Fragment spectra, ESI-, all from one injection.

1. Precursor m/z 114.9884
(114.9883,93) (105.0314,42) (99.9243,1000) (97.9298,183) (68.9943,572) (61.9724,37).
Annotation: Likely inorganic or metal-containing ion. This scan alone may not settle the call. Confidence 0.78. The spectrum may be mixed. Elutes at 17.0 min. CE 21.5.

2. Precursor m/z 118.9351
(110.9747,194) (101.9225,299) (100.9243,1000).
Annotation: Likely inorganic or metal-containing ion. Confidence 0.80. The spectrum may be mixed. Elutes at 17.0 min. CE 21.5.

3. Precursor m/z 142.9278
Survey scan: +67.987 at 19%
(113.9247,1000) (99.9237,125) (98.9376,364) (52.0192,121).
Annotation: Likely inorganic or metal-containing ion. Confidence 0.80. Elutes at 17.0 min. CE 21.5.

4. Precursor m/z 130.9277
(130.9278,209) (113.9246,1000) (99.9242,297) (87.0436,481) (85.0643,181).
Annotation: Likely inorganic or metal-containing ion. Confidence 0.80. The spectrum may be mixed. Elutes at 17.0 min. CE 21.5.

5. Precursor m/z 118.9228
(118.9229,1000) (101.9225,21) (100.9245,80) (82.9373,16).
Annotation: Likely inorganic or metal-containing ion. This scan alone may not settle the call. Confidence 0.78. The spectrum may be mixed. Elutes at 17.0 min. CE 21.5.

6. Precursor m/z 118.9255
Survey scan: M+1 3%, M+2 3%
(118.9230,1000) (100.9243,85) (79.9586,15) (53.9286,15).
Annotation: Likely inorganic or metal-containing ion. This scan alone may not settle the call. Confidence 0.78. Elutes at 17.0 min. CE 21.5.

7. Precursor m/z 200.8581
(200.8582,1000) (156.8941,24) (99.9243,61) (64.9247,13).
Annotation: Likely inorganic or metal-containing ion. This scan alone may not settle the call. Confidence 0.78. Elutes at 17.0 min. CE 21.5.

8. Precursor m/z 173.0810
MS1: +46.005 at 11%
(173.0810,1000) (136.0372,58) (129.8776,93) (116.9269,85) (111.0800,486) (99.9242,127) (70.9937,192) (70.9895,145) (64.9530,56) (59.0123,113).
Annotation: Likely inorganic or metal-containing ion. This scan alone may not settle the call. Confidence 0.78. Elutes at 17.0 min. CE 21.5.

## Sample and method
Organism: Solanum lycopersicum
Mass spectrometer: Thermo Q Exactive Plus Orbitrap
Preparation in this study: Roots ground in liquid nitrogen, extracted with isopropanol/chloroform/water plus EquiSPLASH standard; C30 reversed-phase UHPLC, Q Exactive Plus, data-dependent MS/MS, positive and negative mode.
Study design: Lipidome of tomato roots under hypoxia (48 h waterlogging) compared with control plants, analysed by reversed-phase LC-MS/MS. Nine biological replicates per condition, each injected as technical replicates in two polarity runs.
Strain: Moneymaker
Extract: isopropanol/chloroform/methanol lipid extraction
Material: roots
Treatment: hypoxia (48 h waterlogging)
Method: C30 reversed phase, negative mode
Data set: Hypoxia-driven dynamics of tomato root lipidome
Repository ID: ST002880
